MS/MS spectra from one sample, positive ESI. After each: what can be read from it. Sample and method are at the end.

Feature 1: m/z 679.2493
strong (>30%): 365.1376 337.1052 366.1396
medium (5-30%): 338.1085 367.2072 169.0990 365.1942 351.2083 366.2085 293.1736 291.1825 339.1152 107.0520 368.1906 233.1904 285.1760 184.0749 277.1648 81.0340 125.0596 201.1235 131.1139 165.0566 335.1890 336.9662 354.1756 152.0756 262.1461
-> Small ions: 81.0340 C5H5O+. No formula scored well. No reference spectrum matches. Elutes at 3.9 min.

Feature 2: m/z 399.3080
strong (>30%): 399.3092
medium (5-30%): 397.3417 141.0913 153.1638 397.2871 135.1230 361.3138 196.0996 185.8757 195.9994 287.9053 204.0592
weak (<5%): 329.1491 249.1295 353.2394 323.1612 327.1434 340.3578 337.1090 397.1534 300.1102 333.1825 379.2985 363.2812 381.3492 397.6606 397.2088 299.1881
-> Small ions: 153.1638 C11H21+, 141.0913 C8H13O2+. No formula scored well. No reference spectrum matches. Elutes at 9.1 min.

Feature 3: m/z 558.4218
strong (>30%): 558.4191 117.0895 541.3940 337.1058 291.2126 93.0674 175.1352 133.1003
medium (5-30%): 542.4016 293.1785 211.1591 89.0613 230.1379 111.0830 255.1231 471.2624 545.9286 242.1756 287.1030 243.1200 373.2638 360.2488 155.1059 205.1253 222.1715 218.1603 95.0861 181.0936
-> Losses from the precursor: NH3 to 541.3940. Small ions: 95.0861 C7H11+. No formula scored well. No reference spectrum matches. Elutes at 4.8 min.

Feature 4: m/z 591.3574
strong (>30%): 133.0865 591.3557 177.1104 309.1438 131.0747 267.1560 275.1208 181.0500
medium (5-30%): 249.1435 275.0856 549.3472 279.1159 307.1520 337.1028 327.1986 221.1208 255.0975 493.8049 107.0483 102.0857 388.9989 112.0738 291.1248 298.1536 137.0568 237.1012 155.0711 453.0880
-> Losses from the precursor: C2H2O to 549.3472. Small ions: 155.0711 C8H11O3+, 133.0865 C6H13O3+. Possible markers: 133.0865 (polyethylene glycol unit). No formula scored well. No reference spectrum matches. Elutes at 3.0 min.

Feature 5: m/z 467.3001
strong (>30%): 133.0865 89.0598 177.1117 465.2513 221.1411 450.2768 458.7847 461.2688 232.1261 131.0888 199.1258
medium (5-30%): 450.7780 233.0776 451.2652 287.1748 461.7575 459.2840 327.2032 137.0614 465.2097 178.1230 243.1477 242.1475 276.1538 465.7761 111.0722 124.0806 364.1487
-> Small ions: 133.0865 C6H13O3+, 89.0598 C4H9O2+. Possible markers: 133.0865 (polyethylene glycol unit), 89.0598 (polyethylene glycol unit). No formula scored well. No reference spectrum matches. Elutes at 3.5 min.

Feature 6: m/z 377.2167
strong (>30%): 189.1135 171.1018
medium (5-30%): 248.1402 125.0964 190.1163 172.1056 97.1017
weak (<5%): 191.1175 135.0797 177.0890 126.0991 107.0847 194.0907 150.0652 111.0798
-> Composition C18H33O8+; not identified further. Another ion of the same compound would help confirm this. Elutes at 3.1 min.

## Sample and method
Organism or sample type: Homo sapiens
MS platform: maXis
Study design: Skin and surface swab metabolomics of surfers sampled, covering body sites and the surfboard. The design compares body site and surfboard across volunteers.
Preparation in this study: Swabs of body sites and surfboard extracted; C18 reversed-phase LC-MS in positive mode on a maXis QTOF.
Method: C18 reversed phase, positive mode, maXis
Material: skin swab: Eye
Dataset: Surferbiome Ireland
